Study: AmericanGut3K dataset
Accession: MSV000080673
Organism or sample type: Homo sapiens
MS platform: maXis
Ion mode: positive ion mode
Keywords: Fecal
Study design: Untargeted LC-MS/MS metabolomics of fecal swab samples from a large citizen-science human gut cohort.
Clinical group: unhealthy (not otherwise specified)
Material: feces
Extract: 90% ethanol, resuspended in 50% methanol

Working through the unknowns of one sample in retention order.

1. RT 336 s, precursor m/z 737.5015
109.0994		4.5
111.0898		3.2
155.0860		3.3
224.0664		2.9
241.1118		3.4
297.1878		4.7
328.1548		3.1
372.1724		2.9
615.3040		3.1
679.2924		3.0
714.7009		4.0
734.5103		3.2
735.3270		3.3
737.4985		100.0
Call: Ion formula probably C36H74NaO13+. Another ion of the same compound would help confirm this.

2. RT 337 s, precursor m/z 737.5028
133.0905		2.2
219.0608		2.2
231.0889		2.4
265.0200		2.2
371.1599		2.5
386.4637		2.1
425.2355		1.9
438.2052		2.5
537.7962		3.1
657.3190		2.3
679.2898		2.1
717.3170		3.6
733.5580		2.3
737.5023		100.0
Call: Ion formula C36H74NaO13+; adduct and structure open. Another ion of the same compound would help confirm this.

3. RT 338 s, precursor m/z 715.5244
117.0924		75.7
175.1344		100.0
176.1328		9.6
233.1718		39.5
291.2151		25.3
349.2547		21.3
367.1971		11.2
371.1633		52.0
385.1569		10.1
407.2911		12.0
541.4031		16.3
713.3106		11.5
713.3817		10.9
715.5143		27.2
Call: Ion formula C36H75O13+; adduct and structure open. This scan alone may not settle the call.

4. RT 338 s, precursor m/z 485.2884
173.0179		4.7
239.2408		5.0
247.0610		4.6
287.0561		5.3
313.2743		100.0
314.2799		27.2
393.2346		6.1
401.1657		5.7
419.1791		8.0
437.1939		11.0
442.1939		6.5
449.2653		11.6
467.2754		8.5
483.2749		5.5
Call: Probably LPG 16:0, C22H45O9P, as [M+H]+. (p = 0.74).
Peaks: m/z 313.2743 C19H37O3+; m/z 449.2653 C22H42O7P+; m/z 467.2754 C22H44O8P+

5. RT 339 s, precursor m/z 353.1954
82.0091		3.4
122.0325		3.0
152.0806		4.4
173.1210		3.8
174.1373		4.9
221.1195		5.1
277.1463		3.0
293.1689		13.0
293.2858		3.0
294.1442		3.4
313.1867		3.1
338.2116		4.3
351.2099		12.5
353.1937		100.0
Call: Ion formula probably C17H30NaO6+. This scan alone may not settle the call.

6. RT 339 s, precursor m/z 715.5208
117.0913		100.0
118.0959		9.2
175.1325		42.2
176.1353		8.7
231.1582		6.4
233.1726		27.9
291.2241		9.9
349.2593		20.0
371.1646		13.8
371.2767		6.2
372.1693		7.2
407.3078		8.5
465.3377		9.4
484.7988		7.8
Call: Likely PPG (12), CC(O)COC(C)COC(C)COC(C)COC(C)COC(C)COC(C)COC(C)COC(C)COC(C)COC(C)COC(C)CO (C36H74O13, [M+H]+). (p = 0.84).
Peaks: m/z 117.0913 C6H13O2+; m/z 175.1325 C9H19O3+; m/z 231.1582 C12H23O4+; m/z 349.2593 C18H37O6+
Candidates for C36H74O13 [M+H]+, with the chance of each: PPG (12), CC(O)COC(C)COC(C)COC(C)COC(C)COC(C)COC(C)COC(C)COC(C)COC(C)COC(C)COC(C)CO: 0.84; none of these: 0.16

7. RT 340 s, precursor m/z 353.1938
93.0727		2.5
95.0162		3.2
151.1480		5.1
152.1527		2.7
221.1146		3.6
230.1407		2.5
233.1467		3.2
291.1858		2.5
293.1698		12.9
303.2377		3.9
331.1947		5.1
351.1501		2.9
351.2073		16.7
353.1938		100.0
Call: Ion formula probably C17H30NaO6+.

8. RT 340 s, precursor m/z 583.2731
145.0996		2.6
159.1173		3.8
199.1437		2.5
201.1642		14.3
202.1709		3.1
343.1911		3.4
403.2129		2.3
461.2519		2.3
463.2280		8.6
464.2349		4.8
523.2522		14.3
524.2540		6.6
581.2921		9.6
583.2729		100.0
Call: Ion C27H44NaO12+, likely [M+Na]+ of C27H44O12; structure open. (p = 0.71).
Peaks: m/z 159.1173 C12H15+; m/z 201.1642 C15H21+; m/z 463.2280 C23H36NaO8+; m/z 523.2522 C25H40NaO10+; m/z 583.2729 precursor

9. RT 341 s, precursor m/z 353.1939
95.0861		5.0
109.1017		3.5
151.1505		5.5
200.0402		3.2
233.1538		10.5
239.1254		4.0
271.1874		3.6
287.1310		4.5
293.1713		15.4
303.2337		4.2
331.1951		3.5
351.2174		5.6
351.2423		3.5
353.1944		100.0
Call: Ion formula probably C17H30NaO6+.

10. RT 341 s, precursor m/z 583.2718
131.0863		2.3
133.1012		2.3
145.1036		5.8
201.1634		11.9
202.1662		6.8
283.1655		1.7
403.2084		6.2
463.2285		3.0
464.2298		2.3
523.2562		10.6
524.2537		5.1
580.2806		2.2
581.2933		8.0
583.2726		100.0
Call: Ion formula probably C27H44NaO12+. This scan alone may not settle the call. (p = 0.80).
Peaks: m/z 131.0863 C10H11+; m/z 133.1012 C10H13+; m/z 201.1634 C15H21+; m/z 283.1655 C17H24NaO2+; m/z 403.2084 C21H32NaO6+; m/z 463.2285 C23H36NaO8+; m/z 523.2562 C27H39O10+; m/z 583.2726 precursor

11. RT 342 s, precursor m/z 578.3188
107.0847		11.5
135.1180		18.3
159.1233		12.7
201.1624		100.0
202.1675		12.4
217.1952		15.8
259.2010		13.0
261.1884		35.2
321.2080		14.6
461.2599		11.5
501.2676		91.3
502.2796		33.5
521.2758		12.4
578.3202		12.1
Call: Ion formula probably C27H48NO12+. This scan alone may not settle the call.

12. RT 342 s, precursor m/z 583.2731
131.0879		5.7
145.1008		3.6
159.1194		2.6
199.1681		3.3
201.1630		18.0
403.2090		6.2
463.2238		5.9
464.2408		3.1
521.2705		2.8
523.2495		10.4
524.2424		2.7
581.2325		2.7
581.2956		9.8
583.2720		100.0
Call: Ion C27H44NaO12+, likely [M+Na]+ of C27H44O12; structure open. (p = 0.70).
Peaks: m/z 145.1008 C11H13+; m/z 403.2090 C21H32NaO6+; m/z 521.2705 C26H42NaO9+; m/z 523.2495 C25H40NaO10+; m/z 583.2720 precursor

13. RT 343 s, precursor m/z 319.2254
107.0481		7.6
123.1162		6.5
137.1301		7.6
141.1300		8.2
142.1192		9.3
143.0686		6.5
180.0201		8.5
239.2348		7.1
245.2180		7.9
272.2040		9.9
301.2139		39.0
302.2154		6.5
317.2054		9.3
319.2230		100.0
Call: Mass differences fit H2O to 301.2139.

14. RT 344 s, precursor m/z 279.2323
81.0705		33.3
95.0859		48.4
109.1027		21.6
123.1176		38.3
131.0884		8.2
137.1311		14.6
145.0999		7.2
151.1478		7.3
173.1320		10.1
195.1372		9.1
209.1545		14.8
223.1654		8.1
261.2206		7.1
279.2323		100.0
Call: Probably FA 18:3, C18H30O2, as [M+H]+. (p = 0.81).
Peaks: m/z 81.0705 C6H9+; m/z 95.0859 C7H11+; m/z 123.1176 C9H15+; m/z 151.1478 C11H19+; m/z 195.1372 C12H19O2+; m/z 209.1545 C13H21O2+; m/z 261.2206 C18H29O+; m/z 279.2323 precursor

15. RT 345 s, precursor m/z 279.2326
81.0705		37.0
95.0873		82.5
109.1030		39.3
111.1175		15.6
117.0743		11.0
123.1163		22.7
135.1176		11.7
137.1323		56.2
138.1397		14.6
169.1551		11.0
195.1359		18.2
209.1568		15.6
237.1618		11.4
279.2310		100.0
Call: Ion formula C18H31O2+; adduct and structure open.

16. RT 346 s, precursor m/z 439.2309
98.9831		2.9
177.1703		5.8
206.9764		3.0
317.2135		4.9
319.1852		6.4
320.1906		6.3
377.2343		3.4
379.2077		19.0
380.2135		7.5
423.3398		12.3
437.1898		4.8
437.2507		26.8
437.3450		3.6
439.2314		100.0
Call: Ion formula probably C21H36NaO8+. This scan alone may not settle the call.

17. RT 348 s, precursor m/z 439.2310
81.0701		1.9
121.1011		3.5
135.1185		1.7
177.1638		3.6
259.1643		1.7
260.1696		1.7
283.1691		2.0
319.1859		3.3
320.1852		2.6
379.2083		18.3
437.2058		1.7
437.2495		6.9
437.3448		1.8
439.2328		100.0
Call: Ion formula probably C21H36NaO8+. (p = 0.56).
Peaks: m/z 81.0701 C6H9+; m/z 121.1011 C9H13+; m/z 177.1638 C13H21+; m/z 283.1691 C19H23O2+; m/z 379.2083 C19H32NaO6+; m/z 439.2328 precursor

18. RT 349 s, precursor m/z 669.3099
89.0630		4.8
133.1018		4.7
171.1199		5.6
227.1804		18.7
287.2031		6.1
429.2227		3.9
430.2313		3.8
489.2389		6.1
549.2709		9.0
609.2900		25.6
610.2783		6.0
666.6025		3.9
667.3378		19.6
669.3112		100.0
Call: Ion formula probably C31H50NaO14+. (p = 0.56).
Peaks: m/z 133.1018 C10H13+; m/z 227.1804 C17H23+; m/z 429.2227 C23H34NaO6+; m/z 430.2313 C23H35NaO6+•; m/z 609.2900 C29H46NaO12+; m/z 669.3112 precursor

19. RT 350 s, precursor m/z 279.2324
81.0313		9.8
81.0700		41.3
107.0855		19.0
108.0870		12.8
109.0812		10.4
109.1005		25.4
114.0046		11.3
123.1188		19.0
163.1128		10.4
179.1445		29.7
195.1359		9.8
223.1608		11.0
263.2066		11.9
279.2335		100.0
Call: Ion formula C18H31O2+; adduct and structure open.

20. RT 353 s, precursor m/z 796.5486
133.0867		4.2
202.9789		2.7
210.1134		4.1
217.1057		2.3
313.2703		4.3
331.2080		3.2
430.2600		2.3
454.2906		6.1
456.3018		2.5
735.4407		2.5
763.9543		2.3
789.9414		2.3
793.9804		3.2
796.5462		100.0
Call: Ion formula probably C42H80NNaO9P+. Another ion of the same compound would help confirm this.

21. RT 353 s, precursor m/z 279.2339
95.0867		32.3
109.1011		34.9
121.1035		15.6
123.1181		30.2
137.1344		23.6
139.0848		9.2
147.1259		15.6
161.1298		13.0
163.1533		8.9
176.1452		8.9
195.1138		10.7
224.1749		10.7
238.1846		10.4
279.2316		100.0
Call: Ion formula C18H31O2+; adduct and structure open. This scan alone may not settle the call.

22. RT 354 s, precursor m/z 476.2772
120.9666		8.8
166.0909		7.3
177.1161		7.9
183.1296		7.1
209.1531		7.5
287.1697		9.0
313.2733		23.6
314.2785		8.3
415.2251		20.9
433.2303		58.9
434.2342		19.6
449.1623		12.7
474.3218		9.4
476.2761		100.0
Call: Ion formula probably C21H44NNaO7P+.

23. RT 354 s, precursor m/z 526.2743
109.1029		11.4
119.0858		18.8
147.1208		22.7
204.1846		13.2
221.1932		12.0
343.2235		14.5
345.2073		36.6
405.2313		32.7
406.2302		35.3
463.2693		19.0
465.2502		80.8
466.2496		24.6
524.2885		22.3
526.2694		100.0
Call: Fragments with one fitting formula: 119.0858 C9H11+.

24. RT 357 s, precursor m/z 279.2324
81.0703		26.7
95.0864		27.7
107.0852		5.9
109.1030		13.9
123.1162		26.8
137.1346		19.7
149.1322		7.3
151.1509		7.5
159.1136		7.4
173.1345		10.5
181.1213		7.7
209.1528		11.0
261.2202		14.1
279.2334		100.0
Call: Ion formula C18H31O2+; adduct and structure open. (p = 1.00).
Peaks: m/z 81.0703 C6H9+; m/z 95.0864 C7H11+; m/z 107.0852 C8H11+; m/z 123.1162 C9H15+; m/z 149.1322 C11H17+; m/z 209.1528 C13H21O2+; m/z 261.2202 C18H29O+; m/z 279.2334 precursor

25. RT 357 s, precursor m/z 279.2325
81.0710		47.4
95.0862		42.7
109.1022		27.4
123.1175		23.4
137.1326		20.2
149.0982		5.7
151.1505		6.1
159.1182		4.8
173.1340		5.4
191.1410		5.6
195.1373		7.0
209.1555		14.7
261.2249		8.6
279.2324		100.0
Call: Probably FA 18:3, C18H30O2, as [M+H]+. (p = 0.82).
Peaks: m/z 81.0710 C6H9+; m/z 95.0862 C7H11+; m/z 109.1022 C8H13+; m/z 123.1175 C9H15+; m/z 137.1326 C10H17+; m/z 195.1373 C12H19O2+; m/z 279.2324 precursor

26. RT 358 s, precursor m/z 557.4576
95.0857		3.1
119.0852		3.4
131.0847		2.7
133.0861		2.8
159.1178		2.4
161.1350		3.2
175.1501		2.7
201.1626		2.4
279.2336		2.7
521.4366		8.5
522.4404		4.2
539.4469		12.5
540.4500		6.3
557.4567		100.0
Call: Ion formula probably C36H61O4+. This scan alone may not settle the call. (p = 0.86).
Peaks: m/z 95.0857 C7H11+; m/z 119.0852 C9H11+; m/z 159.1178 C12H15+; m/z 279.2336 C18H31O2+; m/z 521.4366 C36H57O2+; m/z 539.4469 C36H59O3+; m/z 557.4567 precursor

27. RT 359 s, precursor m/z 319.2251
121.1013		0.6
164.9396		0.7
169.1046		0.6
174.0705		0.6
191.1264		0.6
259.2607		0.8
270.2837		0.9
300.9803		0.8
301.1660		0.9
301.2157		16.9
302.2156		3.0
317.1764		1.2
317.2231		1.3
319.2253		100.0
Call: Ion formula probably C20H31O3+. This scan alone may not settle the call. (p = 0.87).
Peaks: m/z 301.2157 C20H29O2+; m/z 319.2253 precursor

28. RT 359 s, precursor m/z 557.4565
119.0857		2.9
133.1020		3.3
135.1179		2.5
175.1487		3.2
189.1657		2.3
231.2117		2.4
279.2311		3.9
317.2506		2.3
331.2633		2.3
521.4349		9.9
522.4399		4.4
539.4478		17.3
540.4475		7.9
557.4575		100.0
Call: Ion formula probably C36H61O4+. (p = 0.81).
Peaks: m/z 119.0857 C9H11+; m/z 133.1020 C10H13+; m/z 135.1179 C10H15+; m/z 175.1487 C13H19+; m/z 231.2117 C17H27+; m/z 279.2311 C18H31O2+; m/z 331.2633 C22H35O2+; m/z 521.4349 C36H57O2+; m/z 539.4478 C36H59O3+; m/z 557.4575 precursor

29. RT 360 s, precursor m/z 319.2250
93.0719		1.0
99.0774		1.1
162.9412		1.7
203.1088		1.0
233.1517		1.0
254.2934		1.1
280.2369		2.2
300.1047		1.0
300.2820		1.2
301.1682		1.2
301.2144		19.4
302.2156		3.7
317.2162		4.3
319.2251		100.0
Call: Ion formula probably C20H31O3+. This scan alone may not settle the call.
